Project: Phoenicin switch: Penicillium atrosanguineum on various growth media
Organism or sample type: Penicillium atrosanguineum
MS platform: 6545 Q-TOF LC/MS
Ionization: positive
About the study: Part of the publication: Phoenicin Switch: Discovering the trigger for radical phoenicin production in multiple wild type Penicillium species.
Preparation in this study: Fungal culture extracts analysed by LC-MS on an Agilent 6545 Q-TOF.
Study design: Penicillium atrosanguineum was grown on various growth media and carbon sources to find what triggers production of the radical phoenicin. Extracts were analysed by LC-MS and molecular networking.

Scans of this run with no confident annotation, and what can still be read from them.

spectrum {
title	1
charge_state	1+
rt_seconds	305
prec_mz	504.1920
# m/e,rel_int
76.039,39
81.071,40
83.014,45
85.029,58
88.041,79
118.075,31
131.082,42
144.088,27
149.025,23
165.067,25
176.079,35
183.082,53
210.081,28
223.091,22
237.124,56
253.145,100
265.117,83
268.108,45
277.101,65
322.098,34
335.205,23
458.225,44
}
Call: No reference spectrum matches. No confident formula. By mass alone: 85.029 C4H5O2+, 81.071 C6H9+, 76.039 C2H6NO2+.

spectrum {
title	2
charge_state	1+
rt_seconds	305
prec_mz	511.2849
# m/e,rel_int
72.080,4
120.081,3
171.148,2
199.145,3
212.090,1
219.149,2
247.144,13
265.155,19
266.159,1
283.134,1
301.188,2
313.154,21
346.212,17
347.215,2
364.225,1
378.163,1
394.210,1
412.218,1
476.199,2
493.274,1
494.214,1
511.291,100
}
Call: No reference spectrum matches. Formula candidates: C26H43N2O6S+ (89% of fragment height). By mass alone: 120.081 C8H10N+, 72.080 C4H10N+.

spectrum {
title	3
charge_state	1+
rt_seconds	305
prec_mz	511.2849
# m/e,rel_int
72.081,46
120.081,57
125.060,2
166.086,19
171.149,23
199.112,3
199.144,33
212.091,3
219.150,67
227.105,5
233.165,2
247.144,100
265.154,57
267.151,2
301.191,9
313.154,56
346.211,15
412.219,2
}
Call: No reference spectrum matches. No confident formula. By mass alone: 120.081 C8H10N+, 72.081 C4H10N+.

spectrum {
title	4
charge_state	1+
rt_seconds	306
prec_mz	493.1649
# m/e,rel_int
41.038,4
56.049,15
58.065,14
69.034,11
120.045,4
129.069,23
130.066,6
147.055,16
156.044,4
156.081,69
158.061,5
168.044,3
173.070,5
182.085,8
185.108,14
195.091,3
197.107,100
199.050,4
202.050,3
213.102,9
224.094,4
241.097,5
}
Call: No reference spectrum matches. Formula candidates: C19H29N2O13+ (92% of fragment height). By mass alone: 156.081 C11H10N+, 129.069 C10H9+, 69.034 C4H5O+, 58.065 C3H8N+, 56.049 C3H6N+.

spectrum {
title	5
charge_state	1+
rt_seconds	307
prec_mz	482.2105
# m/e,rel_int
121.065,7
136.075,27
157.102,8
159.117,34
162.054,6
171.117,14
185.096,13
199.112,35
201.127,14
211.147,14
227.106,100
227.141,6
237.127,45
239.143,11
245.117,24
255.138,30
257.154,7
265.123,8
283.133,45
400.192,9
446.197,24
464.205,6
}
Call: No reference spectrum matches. No confident formula. By mass alone: 171.117 C13H15+, 159.117 C12H15+, 157.102 C12H13+.

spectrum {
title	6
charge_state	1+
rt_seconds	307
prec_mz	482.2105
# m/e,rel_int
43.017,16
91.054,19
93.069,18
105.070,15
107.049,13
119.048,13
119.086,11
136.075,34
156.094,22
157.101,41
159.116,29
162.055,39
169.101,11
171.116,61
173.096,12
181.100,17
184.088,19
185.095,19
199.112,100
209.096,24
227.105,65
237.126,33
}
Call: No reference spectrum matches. Formula candidates: C34H28NO2+ (100% of fragment height). By mass alone: 171.116 C13H15+, 169.101 C13H13+, 159.116 C12H15+, 157.101 C12H13+, 119.086 C9H11+, 105.070 C8H9+, 93.069 C7H9+, 91.054 C7H7+, 43.017 C2H3O+.

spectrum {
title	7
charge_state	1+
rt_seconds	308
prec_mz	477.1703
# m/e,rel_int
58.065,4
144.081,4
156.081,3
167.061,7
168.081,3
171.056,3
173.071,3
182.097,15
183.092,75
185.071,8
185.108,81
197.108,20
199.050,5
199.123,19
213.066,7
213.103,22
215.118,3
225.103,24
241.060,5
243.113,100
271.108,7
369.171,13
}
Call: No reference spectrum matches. Formula candidates: C19H29N2O12+ (92% of fragment height).

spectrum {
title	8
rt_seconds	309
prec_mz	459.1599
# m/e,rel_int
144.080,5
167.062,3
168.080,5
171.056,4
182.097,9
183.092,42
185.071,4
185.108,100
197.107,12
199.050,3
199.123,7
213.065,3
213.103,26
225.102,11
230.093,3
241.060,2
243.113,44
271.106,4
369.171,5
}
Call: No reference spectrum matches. Formula candidates: C19H27N2O11+ (93% of fragment height).

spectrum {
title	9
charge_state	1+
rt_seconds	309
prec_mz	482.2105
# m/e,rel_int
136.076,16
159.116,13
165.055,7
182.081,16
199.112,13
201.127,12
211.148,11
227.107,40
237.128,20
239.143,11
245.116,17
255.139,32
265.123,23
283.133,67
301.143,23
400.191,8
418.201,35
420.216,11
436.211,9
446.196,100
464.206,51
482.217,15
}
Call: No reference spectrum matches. No confident formula. By mass alone: 159.116 C12H15+.

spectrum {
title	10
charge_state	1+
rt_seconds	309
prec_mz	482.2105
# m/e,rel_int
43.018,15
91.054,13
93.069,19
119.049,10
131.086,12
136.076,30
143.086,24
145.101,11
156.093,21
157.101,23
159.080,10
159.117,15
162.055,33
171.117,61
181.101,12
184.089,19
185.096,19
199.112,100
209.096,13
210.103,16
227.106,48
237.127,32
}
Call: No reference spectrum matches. Formula candidates: C34H28NO2+ (100% of fragment height). By mass alone: 171.117 C13H15+, 159.117 C12H15+, 157.101 C12H13+, 145.101 C11H13+, 143.086 C11H11+, 131.086 C10H11+, 93.069 C7H9+, 91.054 C7H7+, 43.018 C2H3O+.

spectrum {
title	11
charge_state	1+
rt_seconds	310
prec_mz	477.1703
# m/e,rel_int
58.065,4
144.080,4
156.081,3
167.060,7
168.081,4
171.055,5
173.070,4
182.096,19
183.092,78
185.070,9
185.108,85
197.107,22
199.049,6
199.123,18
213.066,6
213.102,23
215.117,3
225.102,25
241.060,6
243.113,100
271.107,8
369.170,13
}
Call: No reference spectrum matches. Formula candidates: C19H29N2O12+ (92% of fragment height).

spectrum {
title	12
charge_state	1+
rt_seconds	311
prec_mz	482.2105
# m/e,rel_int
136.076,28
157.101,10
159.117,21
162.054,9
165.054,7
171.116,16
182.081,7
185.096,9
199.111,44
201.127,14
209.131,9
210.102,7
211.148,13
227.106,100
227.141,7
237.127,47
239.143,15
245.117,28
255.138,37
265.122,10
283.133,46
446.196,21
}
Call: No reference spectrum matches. No confident formula. By mass alone: 159.117 C12H15+, 157.101 C12H13+.

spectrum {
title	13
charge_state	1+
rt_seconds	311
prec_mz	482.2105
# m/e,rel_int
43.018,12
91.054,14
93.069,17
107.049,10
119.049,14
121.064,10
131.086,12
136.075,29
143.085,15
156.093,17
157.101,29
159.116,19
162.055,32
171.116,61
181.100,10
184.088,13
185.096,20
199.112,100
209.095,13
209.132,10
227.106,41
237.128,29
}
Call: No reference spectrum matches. Formula candidates: C34H28NO2+ (100% of fragment height). By mass alone: 171.116 C13H15+, 159.116 C12H15+, 157.101 C12H13+, 143.085 C11H11+, 131.086 C10H11+, 93.069 C7H9+, 91.054 C7H7+, 43.018 C2H3O+.

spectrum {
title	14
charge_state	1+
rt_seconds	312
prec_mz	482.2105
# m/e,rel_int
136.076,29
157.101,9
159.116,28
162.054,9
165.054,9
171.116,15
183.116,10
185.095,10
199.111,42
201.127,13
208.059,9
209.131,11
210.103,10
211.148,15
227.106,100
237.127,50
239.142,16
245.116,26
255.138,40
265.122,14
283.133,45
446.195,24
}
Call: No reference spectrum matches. No confident formula. By mass alone: 171.116 C13H15+, 159.116 C12H15+, 157.101 C12H13+.

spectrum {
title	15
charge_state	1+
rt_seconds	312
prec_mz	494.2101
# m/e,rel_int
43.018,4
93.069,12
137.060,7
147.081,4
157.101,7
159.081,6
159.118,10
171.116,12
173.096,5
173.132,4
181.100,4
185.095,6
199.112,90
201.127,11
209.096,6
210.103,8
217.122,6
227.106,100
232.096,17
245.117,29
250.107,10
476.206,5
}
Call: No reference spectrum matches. No confident formula. By mass alone: 171.116 C13H15+, 159.118 C12H15+, 157.101 C12H13+, 137.060 C8H9O2+, 93.069 C7H9+.

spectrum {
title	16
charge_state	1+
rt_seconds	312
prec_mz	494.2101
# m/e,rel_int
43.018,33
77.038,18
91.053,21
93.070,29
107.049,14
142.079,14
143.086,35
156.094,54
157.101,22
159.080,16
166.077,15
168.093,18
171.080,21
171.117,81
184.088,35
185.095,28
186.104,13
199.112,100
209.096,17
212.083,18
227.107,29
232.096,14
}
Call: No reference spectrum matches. No confident formula. By mass alone: 171.117 C13H15+, 157.101 C12H13+, 143.086 C11H11+, 93.070 C7H9+, 91.053 C7H7+, 77.038 C6H5+, 43.018 C2H3O+.

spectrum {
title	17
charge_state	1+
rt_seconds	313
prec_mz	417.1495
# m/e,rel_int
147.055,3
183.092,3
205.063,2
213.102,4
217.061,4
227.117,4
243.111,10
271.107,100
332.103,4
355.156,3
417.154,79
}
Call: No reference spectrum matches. Formula candidates: C14H27N4NaO7P+ (93% of fragment height).

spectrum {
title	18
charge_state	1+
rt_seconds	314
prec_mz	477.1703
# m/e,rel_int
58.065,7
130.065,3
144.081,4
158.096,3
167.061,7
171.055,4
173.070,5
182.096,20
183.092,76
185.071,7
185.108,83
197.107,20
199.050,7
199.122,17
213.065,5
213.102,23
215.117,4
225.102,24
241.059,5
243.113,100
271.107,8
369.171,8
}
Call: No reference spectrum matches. Formula candidates: C19H29N2O12+ (93% of fragment height). By mass alone: 58.065 C3H8N+.

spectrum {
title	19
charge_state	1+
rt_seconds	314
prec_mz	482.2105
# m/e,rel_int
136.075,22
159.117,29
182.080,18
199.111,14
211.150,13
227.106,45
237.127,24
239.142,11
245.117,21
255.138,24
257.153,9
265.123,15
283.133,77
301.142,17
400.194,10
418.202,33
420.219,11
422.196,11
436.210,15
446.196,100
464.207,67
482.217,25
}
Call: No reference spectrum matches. No confident formula. By mass alone: 159.117 C12H15+.

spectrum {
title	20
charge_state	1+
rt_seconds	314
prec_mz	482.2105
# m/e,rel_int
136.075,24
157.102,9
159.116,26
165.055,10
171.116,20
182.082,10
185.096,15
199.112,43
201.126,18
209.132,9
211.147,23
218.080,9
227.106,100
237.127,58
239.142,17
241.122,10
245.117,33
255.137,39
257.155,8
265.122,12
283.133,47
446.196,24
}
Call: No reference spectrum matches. No confident formula. By mass alone: 171.116 C13H15+, 159.116 C12H15+, 157.102 C12H13+.

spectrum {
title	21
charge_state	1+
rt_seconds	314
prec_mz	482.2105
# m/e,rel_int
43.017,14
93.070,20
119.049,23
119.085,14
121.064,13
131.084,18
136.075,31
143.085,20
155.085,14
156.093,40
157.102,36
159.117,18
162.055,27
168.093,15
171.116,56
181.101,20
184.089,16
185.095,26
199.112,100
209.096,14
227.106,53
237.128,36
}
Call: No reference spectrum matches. Formula candidates: C34H28NO2+ (100% of fragment height). By mass alone: 171.116 C13H15+, 159.117 C12H15+, 157.102 C12H13+, 155.085 C12H11+, 143.085 C11H11+, 119.085 C9H11+, 93.070 C7H9+, 43.017 C2H3O+.

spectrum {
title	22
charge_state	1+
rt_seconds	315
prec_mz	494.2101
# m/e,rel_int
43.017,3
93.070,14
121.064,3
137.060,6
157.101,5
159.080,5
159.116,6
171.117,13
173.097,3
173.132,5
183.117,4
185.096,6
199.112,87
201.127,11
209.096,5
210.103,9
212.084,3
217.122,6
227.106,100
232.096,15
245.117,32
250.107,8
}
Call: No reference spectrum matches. No confident formula. By mass alone: 173.132 C13H17+, 171.117 C13H15+, 159.116 C12H15+, 157.101 C12H13+, 93.070 C7H9+.
